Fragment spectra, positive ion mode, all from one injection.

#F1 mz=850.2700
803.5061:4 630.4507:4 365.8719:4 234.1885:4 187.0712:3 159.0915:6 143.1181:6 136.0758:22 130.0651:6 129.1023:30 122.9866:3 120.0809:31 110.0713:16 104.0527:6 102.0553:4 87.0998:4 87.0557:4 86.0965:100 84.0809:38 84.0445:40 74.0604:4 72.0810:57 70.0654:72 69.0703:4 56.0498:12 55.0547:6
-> By mass alone: 159.0915 C10H11N2+, 143.1181 C7H15N2O+, 136.0758 C8H10NO+, 130.0651 C9H8N+, 129.1023 C6H13N2O+, 120.0809 C8H10N+, 110.0713 C5H8N3+, 86.0965 C5H12N+, 84.0809 C5H10N+, 84.0445 C4H6NO+, 72.0810 C4H10N+, 70.0654 C4H8N+, 56.0498 C3H6N+, 55.0547 C4H7+. No formula scored well. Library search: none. It comes off at 341 s.

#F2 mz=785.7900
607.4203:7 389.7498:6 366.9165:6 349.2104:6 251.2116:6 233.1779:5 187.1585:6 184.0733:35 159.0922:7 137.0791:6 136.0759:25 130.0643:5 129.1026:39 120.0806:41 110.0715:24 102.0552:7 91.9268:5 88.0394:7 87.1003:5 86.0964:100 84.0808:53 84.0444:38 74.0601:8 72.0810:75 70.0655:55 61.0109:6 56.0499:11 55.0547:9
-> By mass alone: 159.0922 C10H11N2+, 136.0759 C8H10NO+, 129.1026 C6H13N2O+, 120.0806 C8H10N+, 110.0715 C5H8N3+, 102.0552 C4H8NO2+, 88.0394 C3H6NO2+, 86.0964 C5H12N+, 84.0808 C5H10N+, 84.0444 C4H6NO+, 74.0601 C3H8NO+, 72.0810 C4H10N+, 70.0655 C4H8N+, 56.0499 C3H6N+, 55.0547 C4H7+. No formula scored well. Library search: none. It comes off at 353 s.

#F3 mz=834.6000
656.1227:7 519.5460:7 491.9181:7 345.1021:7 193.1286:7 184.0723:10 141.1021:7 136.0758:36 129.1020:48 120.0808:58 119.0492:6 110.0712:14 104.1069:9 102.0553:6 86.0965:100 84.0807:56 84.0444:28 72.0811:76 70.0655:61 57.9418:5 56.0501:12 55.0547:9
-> Tentative composition C48H85NO8P+. The call may need more than this one scan. Estimated probability 0.72. It comes off at 356 s.
Fragment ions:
  184.0723 C9H12O4+•
  136.0758 C8H10NO+
  120.0808 C8H10N+
  119.0492 C8H7O+
  104.1069 C5H14NO+
  102.0553 C4H8NO2+
  86.0965 C5H12N+
  84.0807 C5H10N+
  84.0444 C4H6NO+
  72.0811 C4H10N+
  70.0655 C4H8N+
  56.0501 C3H6N+
  55.0547 C4H7+

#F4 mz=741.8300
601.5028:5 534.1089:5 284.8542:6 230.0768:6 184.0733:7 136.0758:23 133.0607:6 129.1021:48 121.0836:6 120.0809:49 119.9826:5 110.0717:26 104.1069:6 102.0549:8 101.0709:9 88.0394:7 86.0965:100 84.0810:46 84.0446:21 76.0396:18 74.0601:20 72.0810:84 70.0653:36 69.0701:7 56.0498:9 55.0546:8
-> By mass alone: 136.0758 C8H10NO+, 129.1021 C6H13N2O+, 120.0809 C8H10N+, 110.0717 C5H8N3+, 104.1069 C5H14NO+, 102.0549 C4H8NO2+, 101.0709 C4H9N2O+, 88.0394 C3H6NO2+, 86.0965 C5H12N+, 84.0810 C5H10N+, 84.0446 C4H6NO+, 76.0396 C2H6NO2+, 74.0601 C3H8NO+, 72.0810 C4H10N+, 70.0653 C4H8N+, 69.0701 C5H9+, 56.0498 C3H6N+, 55.0546 C4H7+. No formula scored well. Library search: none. It comes off at 358 s.

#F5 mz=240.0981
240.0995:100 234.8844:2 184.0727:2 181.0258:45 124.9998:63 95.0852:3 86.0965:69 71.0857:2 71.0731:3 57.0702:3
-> Precursor loses C3H9N to 181.0258. By mass alone: 86.0965 C5H12N+. No formula scored well. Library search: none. It comes off at 365 s.

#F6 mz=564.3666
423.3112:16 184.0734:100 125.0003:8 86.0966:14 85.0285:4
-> Likely the lipid PC 20:1 (C28H54NO8P, [M+H]+). Estimated probability 0.82. It comes off at 402 s.
Fragment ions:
  423.3112 C25H43O5+ (loss of C3H12NO3P)
  184.0734 C5H15NO4P+
  125.0003 C2H6O4P+
  86.0966 C5H12N+
  85.0285 C4H5O2+

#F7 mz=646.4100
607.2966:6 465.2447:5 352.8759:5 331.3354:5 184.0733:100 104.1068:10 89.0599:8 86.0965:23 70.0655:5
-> Tentative composition C33H61NO9P+. It comes off at 418 s.
Fragment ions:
  331.3354 C24H43+
  184.0733 C5H15NO4P+
  104.1068 C5H14NO+
  86.0965 C5H12N+
  70.0655 C4H8N+

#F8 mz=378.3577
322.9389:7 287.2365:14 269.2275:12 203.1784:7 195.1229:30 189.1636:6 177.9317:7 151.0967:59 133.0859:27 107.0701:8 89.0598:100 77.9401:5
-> Tentative composition C21H48NO4+. Estimated probability 0.62. It comes off at 444 s.
Fragment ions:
  189.1636 C14H21+ (loss of C7H27NO4)
  151.0967 C6H15O4+
  107.0701 C4H11O3+
Structure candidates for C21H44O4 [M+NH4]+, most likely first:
  2-[2-(2-pentadecoxyethoxy)ethoxy]ethanol, CCCCCCCCCCCCCCCOCCOCCOCCO: 47%
  other: 53%

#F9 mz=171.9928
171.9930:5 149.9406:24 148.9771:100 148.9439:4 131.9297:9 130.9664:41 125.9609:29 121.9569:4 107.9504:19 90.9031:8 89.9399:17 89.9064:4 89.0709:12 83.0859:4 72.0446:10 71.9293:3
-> Likely inorganic or metal-containing ion. Estimated probability 0.80. It comes off at 459 s.

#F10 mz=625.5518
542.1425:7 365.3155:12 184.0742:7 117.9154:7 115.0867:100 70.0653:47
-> C37H73N2O5+; most likely C37H72N2O5 as [M+H]+. No structure assigned. Estimated probability 0.96. It comes off at 466 s.
Fragment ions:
  365.3155 C22H41N2O2+
  115.0867 C5H11N2O+
  70.0653 C4H8N+
Structure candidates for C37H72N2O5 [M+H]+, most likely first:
  Ornithine-containing lipid, CC(C)CCCCCCCCCCCC(=O)OC(CCCCCCCCCCCC(C)C)CC(=O)NC(CCCN)C(=O)O: 13%
  5-amino-2-(9-decanoyloxydocosanoylamino)pentanoic acid, CCCCCCCCCCCCCC(CCCCCCCC(=O)NC(CCCN)C(=O)O)OC(=O)CCCCCCCCC: 3%
  CCCCCCCCCCCCCCCC(=O)OC(CCCCCCCC)CCCCCCC(=O)NC(CCCN)C(=O)O: 3%
  other: 81%

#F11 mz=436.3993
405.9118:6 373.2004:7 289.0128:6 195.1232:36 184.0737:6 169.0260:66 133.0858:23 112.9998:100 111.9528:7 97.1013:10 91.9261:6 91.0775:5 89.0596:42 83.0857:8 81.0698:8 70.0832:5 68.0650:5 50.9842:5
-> Composition C24H54NO5+; not identified further. Some main peaks are unassigned, so the spectrum may be mixed. It comes off at 466 s.

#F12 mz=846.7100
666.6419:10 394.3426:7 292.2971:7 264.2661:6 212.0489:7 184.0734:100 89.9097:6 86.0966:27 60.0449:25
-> By mass alone: 86.0966 C5H12N+, 60.0449 C2H6NO+. No formula scored well. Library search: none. It comes off at 467 s.

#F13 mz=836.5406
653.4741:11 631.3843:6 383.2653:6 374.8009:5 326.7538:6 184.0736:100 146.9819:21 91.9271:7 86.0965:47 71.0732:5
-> Tentative composition C46H79NO10P+. This scan alone may not settle the call. Estimated probability 0.71. It comes off at 469 s.
Fragment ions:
  653.4741 C34H70O9P+ (loss of C12H9NO)
  184.0736 C5H15NO4P+
  86.0965 C5H12N+

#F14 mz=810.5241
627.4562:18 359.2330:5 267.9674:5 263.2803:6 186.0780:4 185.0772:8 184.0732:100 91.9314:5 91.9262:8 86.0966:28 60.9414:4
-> C44H77NO10P+; most likely C44H76NO10P as [M+H]+. No structure assigned. Estimated probability 0.87. It comes off at 469 s.
Fragment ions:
  184.0732 C5H15NO4P+
  86.0966 C5H12N+
Structure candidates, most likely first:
  CCCCCCCCCCCCCCCC(=O)OCC(COP(=O)([O-])OCC[N+](C)(C)C)OC(=O)CCCC=CCC1C=CC(=O)C1=CC1OC1CCCCC as [M+H]+: 4%
  CCCCCC=CC=CC(=O)CCCCCCCC(=O)OC(COC(=O)CCCCCCCCc1oc(CCC)c(C)c1C)COP(=O)(O)OCC[N+](C)(C)C as [M+H]+: 3%
  CCC=CCC(O)C=CC=CCCCCCCCC(=O)OC(COC(=O)CCCCCCCCc1oc(CCC)c(C)c1C)COP(=O)(O)OCC[N+](C)(C)C as [M+H]+: 3%
  CCC=CCC(O)C=CC=CCCCCCCCC(=O)OCC(COP(=O)(O)OCC[N+](C)(C)C)OC(=O)CCCCCCCCc1oc(CCC)c(C)c1C as [M+H]+: 3%
  other: 87%

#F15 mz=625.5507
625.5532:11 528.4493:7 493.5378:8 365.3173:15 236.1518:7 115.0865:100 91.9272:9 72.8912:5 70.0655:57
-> C37H73N2O5+; most likely C37H72N2O5 as [M+H]+. No structure assigned. Estimated probability 0.96. It comes off at 496 s.
Fragment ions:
  625.5532 C37H73N2O5+ precursor
  365.3173 C22H41N2O2+
  115.0865 C5H11N2O+
  70.0655 C4H8N+
Structure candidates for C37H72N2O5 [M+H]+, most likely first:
  Ornithine-containing lipid, CC(C)CCCCCCCCCCCC(=O)OC(CCCCCCCCCCCC(C)C)CC(=O)NC(CCCN)C(=O)O: 13%
  5-amino-2-(9-decanoyloxydocosanoylamino)pentanoic acid, CCCCCCCCCCCCCC(CCCCCCCC(=O)NC(CCCN)C(=O)O)OC(=O)CCCCCCCCC: 3%
  CCCCCCCCCCCCCCCC(=O)OC(CCCCCCCC)CCCCCCC(=O)NC(CCCN)C(=O)O: 3%
  other: 81%

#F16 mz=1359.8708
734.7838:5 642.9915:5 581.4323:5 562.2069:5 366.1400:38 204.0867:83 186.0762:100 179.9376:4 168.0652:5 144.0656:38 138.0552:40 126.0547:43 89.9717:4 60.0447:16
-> By mass alone: 168.0652 C8H10NO3+, 144.0656 C6H10NO3+, 138.0552 C7H8NO2+, 126.0547 C6H8NO2+, 60.0447 C2H6NO+. No formula scored well. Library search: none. It comes off at 504 s.

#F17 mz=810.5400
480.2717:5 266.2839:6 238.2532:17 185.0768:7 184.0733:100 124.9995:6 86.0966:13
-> Tentative composition C46H78NNaO7P+. This ion alone may not settle the call. Estimated probability 0.76. It comes off at 522 s.
Fragment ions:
  266.2839 C18H36N+
  238.2532 C16H32N+
  86.0966 C5H12N+

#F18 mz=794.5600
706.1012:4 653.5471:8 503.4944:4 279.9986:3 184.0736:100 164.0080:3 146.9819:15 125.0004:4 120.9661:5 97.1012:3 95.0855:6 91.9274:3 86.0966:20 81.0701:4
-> Tentative composition C45H79NO8P+. What was isolated is the M+2 isotope of that ion. Estimated probability 0.52. It comes off at 548 s.

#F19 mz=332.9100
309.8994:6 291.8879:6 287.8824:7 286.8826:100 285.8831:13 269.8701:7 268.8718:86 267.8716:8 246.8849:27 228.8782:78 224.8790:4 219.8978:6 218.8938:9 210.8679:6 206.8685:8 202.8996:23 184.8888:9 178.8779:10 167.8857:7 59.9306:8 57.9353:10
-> Likely inorganic or metal-containing ion. Estimated probability 0.80. It comes off at 712 s.

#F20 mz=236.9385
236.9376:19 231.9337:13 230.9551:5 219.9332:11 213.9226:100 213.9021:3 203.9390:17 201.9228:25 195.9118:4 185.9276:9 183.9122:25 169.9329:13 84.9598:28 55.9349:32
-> Likely inorganic or metal-containing ion. Estimated probability 0.80. It comes off at 721 s.

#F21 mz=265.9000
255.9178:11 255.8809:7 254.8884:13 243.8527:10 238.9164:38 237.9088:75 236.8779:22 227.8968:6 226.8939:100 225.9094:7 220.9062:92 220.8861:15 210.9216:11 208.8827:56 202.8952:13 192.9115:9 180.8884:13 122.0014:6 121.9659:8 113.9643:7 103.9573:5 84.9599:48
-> Likely inorganic or metal-containing ion. Estimated probability 0.80. It comes off at 724 s.

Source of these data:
Organism: Mus musculus
Acquired on: Q Exactive
Material: esophagus
Extract: methanol-water (1:1)
Method: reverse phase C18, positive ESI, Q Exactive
Project: ABX 3D Mouse Plates 1-16
Tags: 3DMouse
